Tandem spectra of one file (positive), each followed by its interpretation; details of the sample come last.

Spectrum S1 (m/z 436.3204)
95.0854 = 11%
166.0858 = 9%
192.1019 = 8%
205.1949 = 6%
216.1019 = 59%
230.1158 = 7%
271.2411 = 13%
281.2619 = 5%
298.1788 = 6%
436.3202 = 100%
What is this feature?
Ion formula probably C29H42NO2+. (p = 0.51). Observed at 7.7 min.
Peak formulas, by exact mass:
  95.0854 = C7H11+
  166.0858 = C9H12NO2+
  192.1019 = C11H14NO2+
  205.1949 = C15H25+
  216.1019 = C13H14NO2+
  271.2411 = C20H31+
  436.3202 = C29H42NO2+ precursor

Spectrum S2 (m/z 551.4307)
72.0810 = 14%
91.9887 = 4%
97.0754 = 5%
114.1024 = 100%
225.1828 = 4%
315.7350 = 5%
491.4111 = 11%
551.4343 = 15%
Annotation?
Low-mass fragments fit 114.1024 C5H12N3+, 72.0810 C4H10N+. Observed at 7.8 min.

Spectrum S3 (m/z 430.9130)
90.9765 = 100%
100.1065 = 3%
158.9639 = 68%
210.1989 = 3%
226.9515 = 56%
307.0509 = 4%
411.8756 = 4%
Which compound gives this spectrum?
Likely salt cluster ion: C6H6O12Na7+. (p = 0.84). Observed at 7.9 min.

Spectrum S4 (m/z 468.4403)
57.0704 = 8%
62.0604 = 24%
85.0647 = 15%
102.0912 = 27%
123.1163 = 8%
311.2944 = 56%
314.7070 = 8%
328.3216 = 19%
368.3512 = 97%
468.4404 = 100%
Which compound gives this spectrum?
[M+H]+ of C29H57NO3; probably CCCCCCCCCCCCCCCCCC(=O)OCCN1C(C)(C)CC(O)CC1(C)C or a near isomer. (p = 0.71). Observed at 8.0 min.
Chance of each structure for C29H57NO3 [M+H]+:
  CCCCCCCCCCCCCCCCCC(=O)OCCN1C(C)(C)CC(O)CC1(C)C: 71%
  something else: 29%
Peak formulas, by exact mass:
  57.0704 = C4H9+
  62.0604 = C2H8NO+
  85.0647 = C5H9O+
  102.0912 = C5H12NO+
  123.1163 = C9H15+
  311.2944 = C20H39O2+
  328.3216 = C20H42NO2+
  368.3512 = C23H46NO2+
  468.4404 = C29H58NO3+ precursor

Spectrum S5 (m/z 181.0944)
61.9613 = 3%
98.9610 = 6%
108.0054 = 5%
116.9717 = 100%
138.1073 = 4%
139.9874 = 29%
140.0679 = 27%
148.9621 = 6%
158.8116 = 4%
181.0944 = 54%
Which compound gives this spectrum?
Ion formula probably C7H14N2NaO2+. Much of the strong signal is not assigned to this ion. Observed at 8.0 min.

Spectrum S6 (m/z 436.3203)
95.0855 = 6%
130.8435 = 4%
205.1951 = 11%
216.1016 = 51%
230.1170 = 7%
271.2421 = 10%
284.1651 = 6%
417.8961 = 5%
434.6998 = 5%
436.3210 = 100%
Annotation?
Ion formula probably C29H42NO2+. Possibly formed in the source. (p = 0.87). Observed at 8.1 min.
Peak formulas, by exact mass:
  95.0855 = C7H11+
  205.1951 = C15H25+
  216.1016 = C13H14NO2+
  230.1170 = C14H16NO2+
  271.2421 = C20H31+
  284.1651 = C18H22NO2+
  436.3210 = C29H42NO2+ precursor

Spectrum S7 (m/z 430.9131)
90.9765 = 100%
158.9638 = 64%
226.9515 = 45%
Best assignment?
Likely salt cluster ion: C6H6O12Na7+. (p = 0.84). Observed at 8.3 min.

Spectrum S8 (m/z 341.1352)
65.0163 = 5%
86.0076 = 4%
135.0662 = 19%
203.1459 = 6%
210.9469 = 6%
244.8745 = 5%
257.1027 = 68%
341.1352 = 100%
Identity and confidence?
Ion formula probably C16H17N6O3+. A better scan would help confirm this. (p = 0.72). Observed at 8.3 min.
Chance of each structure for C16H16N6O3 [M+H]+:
  clathridimine, CN1C(=N)NC(=Nc2nc(Cc3ccc4c(c3)OCO4)cn2C)C1=O: 16%
  Cc1noc(CNc2ncc(Cc3ccc4c(c3)OCO4)c(N)n2)n1 (in silico): 3%
  something else: 81%
Peak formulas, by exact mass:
  135.0662 = C6H7N4+
  257.1027 = C13H13N4O2+ (loss of C3H4N2O)
  341.1352 = C16H17N6O3+ precursor

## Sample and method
Mass spectrometer: Q Exactive
Run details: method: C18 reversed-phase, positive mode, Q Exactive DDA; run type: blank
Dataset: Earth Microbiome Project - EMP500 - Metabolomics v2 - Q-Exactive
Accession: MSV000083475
